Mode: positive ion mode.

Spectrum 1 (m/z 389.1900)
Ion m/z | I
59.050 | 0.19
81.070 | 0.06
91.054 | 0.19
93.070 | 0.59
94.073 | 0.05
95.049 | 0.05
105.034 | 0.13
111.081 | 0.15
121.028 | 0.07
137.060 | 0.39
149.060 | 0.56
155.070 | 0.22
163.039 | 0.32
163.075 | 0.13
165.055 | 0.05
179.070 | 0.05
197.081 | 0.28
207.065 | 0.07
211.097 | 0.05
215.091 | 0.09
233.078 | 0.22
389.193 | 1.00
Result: Ion formula probably C20H30NaO6+. This scan alone may not settle the call. RT 224 s.
Peak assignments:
- 59.050: C3H7O+
- 81.070: C6H9+
- 91.054: C7H7+
- 93.070: C7H9+
- 95.049: C6H7O+
- 105.034: C7H5O+
- 111.081: C7H11O+
- 121.028: C7H5O2+
- 137.060: C8H9O2+
- 149.060: C9H9O2+
- 155.070: C8H11O3+
- 163.039: C9H7O3+
- 163.075: C10H11O2+
- 165.055: C9H9O3+
- 179.070: C10H11O3+
- 197.081: C10H13O4+ (C10H17NaO2 lost)
- 207.065: C11H11O4+ (C9H19NaO2 lost)
- 211.097: C11H15O4+ (C9H15NaO2 lost)
- 215.091: C10H15O5+ (C10H15NaO lost)
- 233.078: C11H14NaO4+ (C9H16O2 lost)
- 389.193: C20H30NaO6+ precursor

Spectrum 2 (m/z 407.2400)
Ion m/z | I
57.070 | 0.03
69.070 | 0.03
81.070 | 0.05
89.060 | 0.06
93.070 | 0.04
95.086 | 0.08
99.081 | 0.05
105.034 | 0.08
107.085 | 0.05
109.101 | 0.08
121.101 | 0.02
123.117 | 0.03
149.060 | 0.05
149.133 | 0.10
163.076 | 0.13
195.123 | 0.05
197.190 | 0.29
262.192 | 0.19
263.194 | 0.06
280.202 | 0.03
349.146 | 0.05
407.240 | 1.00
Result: Ion formula probably C21H36NaO6+. RT 224 s.
Peak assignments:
- 57.070: C4H9+
- 69.070: C5H9+
- 81.070: C6H9+
- 93.070: C7H9+
- 95.086: C7H11+
- 99.081: C6H11O+
- 105.034: C7H5O+
- 107.085: C8H11+
- 109.101: C8H13+
- 121.101: C9H13+
- 123.117: C9H15+
- 149.060: C9H9O2+
- 149.133: C11H17+
- 163.076: C10H11O2+
- 195.123: C8H19O5+
- 197.190: C13H25O+
- 407.240: C21H36NaO6+ precursor

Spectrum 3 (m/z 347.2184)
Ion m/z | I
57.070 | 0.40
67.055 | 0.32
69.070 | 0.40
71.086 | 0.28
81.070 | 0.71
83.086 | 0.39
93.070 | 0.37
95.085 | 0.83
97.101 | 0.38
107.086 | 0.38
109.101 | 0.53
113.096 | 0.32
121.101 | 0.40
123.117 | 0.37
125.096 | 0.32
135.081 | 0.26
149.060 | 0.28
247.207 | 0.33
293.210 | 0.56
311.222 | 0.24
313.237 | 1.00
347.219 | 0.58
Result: C19H32NaO4+; most likely C19H32O4 as [M+Na]+. No structure assigned. This scan alone may not settle the call. RT 224 s.
Peak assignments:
- 57.070: C4H9+
- 67.055: C5H7+
- 69.070: C5H9+
- 71.086: C5H11+
- 81.070: C6H9+
- 83.086: C6H11+
- 93.070: C7H9+
- 95.085: C7H11+
- 97.101: C7H13+
- 107.086: C8H11+
- 109.101: C8H13+
- 113.096: C7H13O+
- 121.101: C9H13+
- 123.117: C9H15+
- 125.096: C8H13O+
- 135.081: C9H11O+
- 149.060: C9H9O2+ (C10H23NaO2 lost)
- 247.207: C17H27O+ (C2H5NaO3 lost)
- 347.219: C19H32NaO4+ precursor

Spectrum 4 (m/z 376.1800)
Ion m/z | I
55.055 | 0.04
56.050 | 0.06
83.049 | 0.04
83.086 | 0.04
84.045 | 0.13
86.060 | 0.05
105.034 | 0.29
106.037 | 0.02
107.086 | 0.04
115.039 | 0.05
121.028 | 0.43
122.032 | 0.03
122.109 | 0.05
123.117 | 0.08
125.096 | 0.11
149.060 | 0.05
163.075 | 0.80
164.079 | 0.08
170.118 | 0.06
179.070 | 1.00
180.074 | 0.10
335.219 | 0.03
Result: Low-mass fragments fit 123.117 C9H15+, 84.045 C4H6NO+, 56.050 C3H6N+. RT 225 s.

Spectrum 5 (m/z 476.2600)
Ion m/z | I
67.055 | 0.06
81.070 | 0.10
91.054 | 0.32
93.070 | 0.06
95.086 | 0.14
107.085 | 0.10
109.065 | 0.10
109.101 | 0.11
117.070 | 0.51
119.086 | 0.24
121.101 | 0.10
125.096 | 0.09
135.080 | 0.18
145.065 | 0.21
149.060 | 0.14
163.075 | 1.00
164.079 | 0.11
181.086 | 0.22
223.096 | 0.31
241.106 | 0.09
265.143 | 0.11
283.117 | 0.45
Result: Low-mass fragments fit 121.101 C9H13+, 119.086 C9H11+, 117.070 C9H9+, 109.101 C8H13+, 107.085 C8H11+, 95.086 C7H11+, 93.070 C7H9+, 91.054 C7H7+, 81.070 C6H9+, 67.055 C5H7+. RT 225 s.

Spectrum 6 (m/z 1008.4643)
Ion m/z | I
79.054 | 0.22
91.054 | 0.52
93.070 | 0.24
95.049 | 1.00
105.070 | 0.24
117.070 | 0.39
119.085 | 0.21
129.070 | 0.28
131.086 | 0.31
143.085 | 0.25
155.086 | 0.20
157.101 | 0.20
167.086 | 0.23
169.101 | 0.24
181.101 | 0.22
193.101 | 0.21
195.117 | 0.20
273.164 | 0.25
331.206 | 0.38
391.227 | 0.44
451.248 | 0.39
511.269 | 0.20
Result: Low-mass fragments fit 169.101 C13H13+, 157.101 C12H13+, 155.086 C12H11+, 143.085 C11H11+, 131.086 C10H11+, 129.070 C10H9+, 119.085 C9H11+, 117.070 C9H9+, 105.070 C8H9+, 93.070 C7H9+, 91.054 C7H7+, 79.054 C6H7+. RT 225 s.

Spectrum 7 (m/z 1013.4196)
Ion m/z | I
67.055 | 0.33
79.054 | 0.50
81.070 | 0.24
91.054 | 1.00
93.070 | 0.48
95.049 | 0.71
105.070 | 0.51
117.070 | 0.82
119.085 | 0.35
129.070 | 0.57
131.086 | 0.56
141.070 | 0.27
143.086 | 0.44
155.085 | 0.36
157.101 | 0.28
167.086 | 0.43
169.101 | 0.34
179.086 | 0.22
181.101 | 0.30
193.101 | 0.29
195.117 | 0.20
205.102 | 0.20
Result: Low-mass fragments fit 169.101 C13H13+, 157.101 C12H13+, 155.085 C12H11+, 143.086 C11H11+, 141.070 C11H9+, 131.086 C10H11+, 129.070 C10H9+, 119.085 C9H11+, 117.070 C9H9+, 105.070 C8H9+, 93.070 C7H9+, 91.054 C7H7+, 81.070 C6H9+, 79.054 C6H7+, 67.055 C5H7+. RT 225 s.

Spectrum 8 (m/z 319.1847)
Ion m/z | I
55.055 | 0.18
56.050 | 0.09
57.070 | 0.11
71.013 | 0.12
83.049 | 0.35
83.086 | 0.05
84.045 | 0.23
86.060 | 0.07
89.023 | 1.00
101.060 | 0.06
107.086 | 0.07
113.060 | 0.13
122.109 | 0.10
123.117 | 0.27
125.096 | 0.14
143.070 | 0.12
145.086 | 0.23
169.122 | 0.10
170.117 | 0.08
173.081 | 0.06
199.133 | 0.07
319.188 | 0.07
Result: Ion formula probably C14H27N2O6+. This ion alone may not settle the call. RT 226 s.
Peak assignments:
- 55.055: C4H7+
- 56.050: C3H6N+
- 57.070: C4H9+
- 71.013: C3H3O2+
- 83.049: C5H7O+
- 83.086: C6H11+
- 84.045: C4H6NO+
- 86.060: C4H8NO+
- 89.023: C3H5O3+
- 101.060: C5H9O2+
- 107.086: C8H11+
- 113.060: C6H9O2+
- 123.117: C9H15+ (C5H12N2O6 lost)
- 125.096: C8H13O+ (C6H14N2O5 lost)
- 143.070: C7H11O3+ (C7H16N2O3 lost)
- 145.086: C7H13O3+ (C7H14N2O3 lost)
- 169.122: C10H17O2+ (C4H10N2O4 lost)
- 170.117: C9H16NO2+ (C5H11NO4 lost)
- 173.081: C8H13O4+ (C6H14N2O2 lost)
- 199.133: C11H19O3+ (C3H8N2O3 lost)
- 319.188: C14H27N2O6+ precursor

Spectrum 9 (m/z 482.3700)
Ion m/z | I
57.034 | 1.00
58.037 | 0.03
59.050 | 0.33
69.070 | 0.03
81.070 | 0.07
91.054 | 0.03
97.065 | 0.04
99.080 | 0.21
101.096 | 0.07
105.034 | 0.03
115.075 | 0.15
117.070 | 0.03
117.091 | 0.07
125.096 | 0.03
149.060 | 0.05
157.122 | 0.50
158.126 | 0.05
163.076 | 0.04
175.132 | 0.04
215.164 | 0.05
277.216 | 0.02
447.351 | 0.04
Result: C24H52NO8+; most likely C24H48O8 as [M+NH4]+. No structure assigned. RT 227 s.
Ranked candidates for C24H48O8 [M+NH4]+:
- C=CCOCC(C)OCC(C)OCC(C)OCC(C)OCC(C)OCC(C)OCC(C)O (in silico), p=10%
- 1,5,9,13,17,21,25,29-octaoxacyclodotriacontane, C1COCCCOCCCOCCCOCCCOCCCOCCCOCCCOC1, p=8%
- none of these, p=82%
Peak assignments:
- 57.034: C3H5O+
- 59.050: C3H7O+
- 81.070: C6H9+
- 99.080: C6H11O+
- 101.096: C6H13O+
- 115.075: C6H11O2+
- 117.091: C6H13O2+
- 149.060: C9H9O2+
- 157.122: C9H17O2+
- 163.076: C10H11O2+
- 175.132: C9H19O3+
- 215.164: C12H23O3+

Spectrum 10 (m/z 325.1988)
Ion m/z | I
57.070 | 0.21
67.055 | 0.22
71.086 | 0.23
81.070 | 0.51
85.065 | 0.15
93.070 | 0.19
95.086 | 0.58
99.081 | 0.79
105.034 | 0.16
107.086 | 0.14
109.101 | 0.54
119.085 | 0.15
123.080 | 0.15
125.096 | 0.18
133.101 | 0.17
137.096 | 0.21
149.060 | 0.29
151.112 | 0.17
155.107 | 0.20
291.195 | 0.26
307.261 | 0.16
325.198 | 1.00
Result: Ion formula probably C18H29O5+. RT 227 s.
Peak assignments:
- 57.070: C4H9+
- 67.055: C5H7+
- 71.086: C5H11+
- 81.070: C6H9+
- 85.065: C5H9O+
- 93.070: C7H9+
- 95.086: C7H11+
- 99.081: C6H11O+
- 105.034: C7H5O+
- 107.086: C8H11+
- 109.101: C8H13+
- 119.085: C9H11+
- 123.080: C8H11O+
- 125.096: C8H13O+
- 133.101: C10H13+ (C8H16O5 lost)
- 137.096: C9H13O+ (C9H16O4 lost)
- 149.060: C9H9O2+ (C9H20O3 lost)
- 151.112: C10H15O+ (C8H14O4 lost)
- 155.107: C9H15O2+ (C9H14O3 lost)
- 325.198: C18H29O5+ precursor

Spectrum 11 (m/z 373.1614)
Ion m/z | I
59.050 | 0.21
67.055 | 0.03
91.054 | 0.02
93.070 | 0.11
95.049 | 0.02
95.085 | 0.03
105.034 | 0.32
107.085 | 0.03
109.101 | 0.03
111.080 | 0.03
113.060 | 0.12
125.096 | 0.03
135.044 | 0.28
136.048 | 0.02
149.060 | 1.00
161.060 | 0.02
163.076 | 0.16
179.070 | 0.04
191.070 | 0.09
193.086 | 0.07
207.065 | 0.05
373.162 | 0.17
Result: Ion formula probably C21H25O6+. This scan alone may not settle the call. RT 227 s.
Peak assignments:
- 59.050: C3H7O+
- 93.070: C7H9+
- 105.034: C7H5O+
- 113.060: C6H9O2+
- 135.044: C8H7O2+
- 149.060: C9H9O2+
- 163.076: C10H11O2+
- 191.070: C11H11O3+ (C10H14O3 lost)
- 193.086: C11H13O3+ (C10H12O3 lost)
- 207.065: C11H11O4+ (C10H14O2 lost)
- 373.162: C21H25O6+ precursor

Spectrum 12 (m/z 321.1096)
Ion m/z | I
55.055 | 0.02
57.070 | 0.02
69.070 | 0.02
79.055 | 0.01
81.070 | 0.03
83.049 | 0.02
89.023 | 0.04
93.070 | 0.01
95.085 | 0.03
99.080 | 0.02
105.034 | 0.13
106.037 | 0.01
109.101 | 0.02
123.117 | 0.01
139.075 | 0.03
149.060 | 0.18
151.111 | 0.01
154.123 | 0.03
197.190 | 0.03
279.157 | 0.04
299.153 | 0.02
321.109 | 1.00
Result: Ion formula probably C15H22KO5+. RT 228 s.
Peak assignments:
- 55.055: C4H7+
- 57.070: C4H9+
- 69.070: C5H9+
- 79.055: C6H7+
- 81.070: C6H9+
- 83.049: C5H7O+
- 89.023: C3H5O3+
- 93.070: C7H9+
- 95.085: C7H11+
- 99.080: C6H11O+
- 105.034: C7H5O+
- 109.101: C8H13+
- 123.117: C9H15+ (C6H7KO5 lost)
- 139.075: C8H11O2+ (C7H11KO3 lost)
- 149.060: C9H9O2+ (C6H13KO3 lost)
- 151.111: C10H15O+ (C5H7KO4 lost)
- 321.109: C15H22KO5+ precursor

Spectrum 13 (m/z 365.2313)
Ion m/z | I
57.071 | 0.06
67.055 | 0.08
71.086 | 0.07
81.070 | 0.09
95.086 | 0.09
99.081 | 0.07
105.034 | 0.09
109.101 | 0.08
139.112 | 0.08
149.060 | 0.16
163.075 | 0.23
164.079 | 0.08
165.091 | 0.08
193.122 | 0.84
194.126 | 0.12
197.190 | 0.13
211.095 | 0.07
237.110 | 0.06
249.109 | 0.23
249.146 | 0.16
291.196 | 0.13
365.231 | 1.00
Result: Ion formula probably C19H34NaO5+. This ion alone may not settle the call. RT 228 s.
Peak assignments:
- 57.071: C4H9+
- 67.055: C5H7+
- 71.086: C5H11+
- 81.070: C6H9+
- 95.086: C7H11+
- 99.081: C6H11O+
- 105.034: C7H5O+
- 109.101: C8H13+
- 139.112: C9H15O+
- 149.060: C9H9O2+
- 163.075: C10H11O2+
- 165.091: C10H13O2+
- 193.122: C12H17O2+ (C7H17NaO3 lost)
- 197.190: C13H25O+ (C6H9NaO4 lost)
- 237.110: C11H18NaO4+ (C8H16O lost)
- 249.109: C12H18NaO4+ (C7H16O lost)
- 249.146: C13H22NaO3+ (C6H12O2 lost)
- 291.196: C18H27O3+ (CH7NaO2 lost)
- 365.231: C19H34NaO5+ precursor

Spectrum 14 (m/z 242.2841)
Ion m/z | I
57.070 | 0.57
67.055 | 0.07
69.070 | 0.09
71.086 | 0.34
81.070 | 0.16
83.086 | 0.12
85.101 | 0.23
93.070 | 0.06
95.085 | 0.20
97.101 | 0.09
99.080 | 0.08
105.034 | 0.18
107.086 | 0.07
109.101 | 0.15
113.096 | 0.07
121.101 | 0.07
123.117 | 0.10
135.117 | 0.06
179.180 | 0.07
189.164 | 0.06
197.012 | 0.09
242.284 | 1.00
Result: The ion is C16H36N+. RT 229 s.

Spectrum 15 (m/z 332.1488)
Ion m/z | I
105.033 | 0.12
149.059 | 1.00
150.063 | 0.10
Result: Tentatively Diethylene glycol dibenzoate, O=C(OCCOCCOC(=O)c1ccccc1)c1ccccc1 (C18H18O5, [M+NH4]+). Likely class: Benzene and substituted derivatives. RT 229 s.
Ranked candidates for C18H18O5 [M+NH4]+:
- Diethylene glycol dibenzoate, O=C(OCCOCCOC(=O)c1ccccc1)c1ccccc1, p=70%
- none of these, p=30%
Peak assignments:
- 105.033: C7H5O+
- 149.059: C9H9O2+ (C9H13NO3 lost)

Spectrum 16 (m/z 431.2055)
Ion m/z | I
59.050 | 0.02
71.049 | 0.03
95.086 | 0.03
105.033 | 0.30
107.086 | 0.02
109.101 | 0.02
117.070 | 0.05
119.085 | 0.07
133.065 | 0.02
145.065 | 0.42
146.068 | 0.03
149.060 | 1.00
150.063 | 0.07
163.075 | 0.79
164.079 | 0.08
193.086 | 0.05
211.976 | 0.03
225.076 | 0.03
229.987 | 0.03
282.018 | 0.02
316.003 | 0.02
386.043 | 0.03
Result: Ion formula probably C24H31O7+. This scan alone may not settle the call. RT 230 s.
Peak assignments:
- 105.033: C7H5O+
- 117.070: C9H9+
- 119.085: C9H11+
- 145.065: C10H9O+
- 149.060: C9H9O2+
- 163.075: C10H11O2+
- 193.086: C11H13O3+

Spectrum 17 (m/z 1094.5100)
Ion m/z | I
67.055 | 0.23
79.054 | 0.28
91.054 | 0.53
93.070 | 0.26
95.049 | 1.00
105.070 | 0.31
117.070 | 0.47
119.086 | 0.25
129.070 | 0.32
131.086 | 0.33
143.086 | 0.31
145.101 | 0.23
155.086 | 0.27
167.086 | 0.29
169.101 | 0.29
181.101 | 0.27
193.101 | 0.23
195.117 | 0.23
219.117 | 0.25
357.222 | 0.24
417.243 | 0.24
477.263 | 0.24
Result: Low-mass fragments fit 169.101 C13H13+, 155.086 C12H11+, 145.101 C11H13+, 143.086 C11H11+, 131.086 C10H11+, 129.070 C10H9+, 119.086 C9H11+, 117.070 C9H9+, 105.070 C8H9+, 93.070 C7H9+, 91.054 C7H7+, 79.054 C6H7+, 67.055 C5H7+. RT 230 s.

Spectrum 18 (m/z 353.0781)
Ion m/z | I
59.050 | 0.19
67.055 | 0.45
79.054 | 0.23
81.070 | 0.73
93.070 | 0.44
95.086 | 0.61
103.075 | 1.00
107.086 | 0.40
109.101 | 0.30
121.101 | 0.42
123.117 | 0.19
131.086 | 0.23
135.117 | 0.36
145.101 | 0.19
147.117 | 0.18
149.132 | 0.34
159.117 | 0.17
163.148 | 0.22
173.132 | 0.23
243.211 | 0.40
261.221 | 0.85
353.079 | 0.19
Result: Low-mass fragments fit 159.117 C12H15+, 149.132 C11H17+, 147.117 C11H15+, 145.101 C11H13+, 135.117 C10H15+, 131.086 C10H11+, 123.117 C9H15+, 121.101 C9H13+, 109.101 C8H13+, 107.086 C8H11+, 95.086 C7H11+, 93.070 C7H9+, 81.070 C6H9+, 79.054 C6H7+, 67.055 C5H7+, 59.050 C3H7O+. RT 232 s.

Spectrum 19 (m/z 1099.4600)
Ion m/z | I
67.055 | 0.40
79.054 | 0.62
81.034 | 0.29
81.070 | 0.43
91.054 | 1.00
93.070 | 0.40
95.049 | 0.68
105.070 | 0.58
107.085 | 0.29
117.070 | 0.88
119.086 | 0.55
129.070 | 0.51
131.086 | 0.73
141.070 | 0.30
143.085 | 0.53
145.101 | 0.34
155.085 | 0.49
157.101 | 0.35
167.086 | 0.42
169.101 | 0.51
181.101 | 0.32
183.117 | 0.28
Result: Low-mass fragments fit 169.101 C13H13+, 157.101 C12H13+, 155.085 C12H11+, 145.101 C11H13+, 143.085 C11H11+, 141.070 C11H9+, 131.086 C10H11+, 119.086 C9H11+, 117.070 C9H9+, 107.085 C8H11+, 105.070 C8H9+, 93.070 C7H9+, 91.054 C7H7+, 81.070 C6H9+, 79.054 C6H7+, 67.055 C5H7+. RT 234 s.

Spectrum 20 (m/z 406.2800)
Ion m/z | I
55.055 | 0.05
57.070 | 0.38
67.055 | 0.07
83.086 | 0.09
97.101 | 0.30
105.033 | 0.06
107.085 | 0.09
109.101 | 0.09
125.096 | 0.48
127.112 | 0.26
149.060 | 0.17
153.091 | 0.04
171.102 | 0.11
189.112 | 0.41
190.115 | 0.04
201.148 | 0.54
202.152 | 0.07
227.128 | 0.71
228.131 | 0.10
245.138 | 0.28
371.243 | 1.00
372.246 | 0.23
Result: Ion formula probably C20H40NO7+. RT 234 s.
Peak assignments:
- 55.055: C4H7+
- 57.070: C4H9+
- 67.055: C5H7+
- 83.086: C6H11+
- 97.101: C7H13+
- 105.033: C7H5O+
- 107.085: C8H11+
- 109.101: C8H13+
- 125.096: C8H13O+
- 127.112: C8H15O+
- 149.060: C9H9O2+
- 153.091: C9H13O2+
- 171.102: C9H15O3+
- 189.112: C9H17O4+
- 201.148: C11H21O3+
- 245.138: C12H21O5+ (C8H19NO2 lost)
- 371.243: C20H35O6+ (H2O + NH3 lost)

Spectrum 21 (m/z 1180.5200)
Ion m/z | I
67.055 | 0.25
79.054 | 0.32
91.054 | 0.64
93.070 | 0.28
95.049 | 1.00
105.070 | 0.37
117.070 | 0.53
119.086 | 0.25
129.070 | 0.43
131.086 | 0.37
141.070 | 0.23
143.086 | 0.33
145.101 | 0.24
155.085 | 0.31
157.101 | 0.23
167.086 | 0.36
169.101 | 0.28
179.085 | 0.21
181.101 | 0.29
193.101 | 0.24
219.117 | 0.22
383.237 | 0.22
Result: Low-mass fragments fit 157.101 C12H13+, 155.085 C12H11+, 145.101 C11H13+, 143.086 C11H11+, 141.070 C11H9+, 131.086 C10H11+, 129.070 C10H9+, 119.086 C9H11+, 117.070 C9H9+, 105.070 C8H9+, 93.070 C7H9+, 91.054 C7H7+, 79.054 C6H7+, 67.055 C5H7+. RT 235 s.

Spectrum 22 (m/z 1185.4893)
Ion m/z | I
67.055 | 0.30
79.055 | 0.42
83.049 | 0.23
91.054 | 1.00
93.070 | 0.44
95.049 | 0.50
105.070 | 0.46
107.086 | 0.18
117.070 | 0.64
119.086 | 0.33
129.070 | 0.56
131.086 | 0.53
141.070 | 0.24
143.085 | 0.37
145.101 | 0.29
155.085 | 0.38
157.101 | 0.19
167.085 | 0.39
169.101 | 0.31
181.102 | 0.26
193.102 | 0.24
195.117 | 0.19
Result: Low-mass fragments fit 169.101 C13H13+, 157.101 C12H13+, 145.101 C11H13+, 143.085 C11H11+, 141.070 C11H9+, 131.086 C10H11+, 129.070 C10H9+, 119.086 C9H11+, 117.070 C9H9+, 107.086 C8H11+, 105.070 C8H9+, 93.070 C7H9+, 91.054 C7H7+, 79.055 C6H7+, 67.055 C5H7+. RT 236 s.

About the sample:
Source: Homo sapiens
Instrument: Q Exactive
Extract: ethanol-water (9:1)
Time: day 6
Method: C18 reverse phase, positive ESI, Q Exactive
Material: oral cavity swab
